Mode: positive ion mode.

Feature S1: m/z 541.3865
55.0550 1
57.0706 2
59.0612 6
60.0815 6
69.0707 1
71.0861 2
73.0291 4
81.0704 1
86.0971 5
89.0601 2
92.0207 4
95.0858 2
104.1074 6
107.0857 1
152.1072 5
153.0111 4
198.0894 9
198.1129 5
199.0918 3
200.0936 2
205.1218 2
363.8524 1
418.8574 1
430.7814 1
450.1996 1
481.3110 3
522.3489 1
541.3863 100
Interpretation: Fragments with one fitting formula: 152.1072 C9H14NO+, 107.0857 C8H11+, 104.1074 C5H14NO+, 95.0858 C7H11+, 89.0601 C4H9O2+, 86.0971 C5H12N+, 81.0704 C6H9+, 73.0291 C3H5O2+, 71.0861 C5H11+, 60.0815 C3H10N+. Commonly read as 104.1074 (choline), 89.0601 (polyethylene glycol unit), 86.0971 (leucine or isoleucine immonium), though other structures fit. Formula: undetermined. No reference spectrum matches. RT = 310 s

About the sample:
Source: Homo sapiens
Instrument: Q-Exactive MS
Study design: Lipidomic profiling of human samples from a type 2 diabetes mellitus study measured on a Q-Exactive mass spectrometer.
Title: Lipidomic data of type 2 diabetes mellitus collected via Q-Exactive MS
